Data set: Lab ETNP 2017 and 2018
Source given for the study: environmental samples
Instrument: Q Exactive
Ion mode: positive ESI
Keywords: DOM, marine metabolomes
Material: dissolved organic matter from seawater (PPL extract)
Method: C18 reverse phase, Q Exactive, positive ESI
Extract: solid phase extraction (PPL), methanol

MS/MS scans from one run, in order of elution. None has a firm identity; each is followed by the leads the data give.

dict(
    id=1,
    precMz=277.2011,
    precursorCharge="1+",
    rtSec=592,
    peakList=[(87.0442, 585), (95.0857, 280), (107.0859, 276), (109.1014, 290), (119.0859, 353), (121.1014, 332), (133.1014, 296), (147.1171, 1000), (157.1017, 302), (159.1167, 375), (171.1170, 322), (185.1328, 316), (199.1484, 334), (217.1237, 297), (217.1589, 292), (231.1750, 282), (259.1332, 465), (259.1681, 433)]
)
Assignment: C14H29O5+; most likely C14H28O5 as [M+H]+. No structure assigned. This scan alone may not settle the call. Estimated probability 0.92.

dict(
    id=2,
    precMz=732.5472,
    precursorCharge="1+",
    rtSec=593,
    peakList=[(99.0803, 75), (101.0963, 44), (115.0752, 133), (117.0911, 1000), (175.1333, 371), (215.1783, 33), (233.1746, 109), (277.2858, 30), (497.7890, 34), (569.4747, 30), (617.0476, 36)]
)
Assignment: Likely PPG (12), CC(O)COC(C)COC(C)COC(C)COC(C)COC(C)COC(C)COC(C)COC(C)COC(C)COC(C)COC(C)CO (C36H74O13, [M+NH4]+). Likely class: Organooxygen compounds. Estimated probability 0.88.
Structure candidates for C36H74O13 [M+NH4]+, most likely first: 88% PPG (12), CC(O)COC(C)COC(C)COC(C)COC(C)COC(C)COC(C)COC(C)COC(C)COC(C)COC(C)COC(C)CO | 12% not listed

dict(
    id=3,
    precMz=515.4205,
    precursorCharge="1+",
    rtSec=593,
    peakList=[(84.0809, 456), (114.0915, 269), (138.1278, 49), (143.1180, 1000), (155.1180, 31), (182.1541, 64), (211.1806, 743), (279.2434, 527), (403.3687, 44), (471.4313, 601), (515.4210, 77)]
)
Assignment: Losses from the precursor: CO2 to 471.4313. C32H55N2O3+; most likely C32H54N2O3 as [M+H]+. No structure assigned. Likely class: Prenol lipids. Estimated probability 0.87.
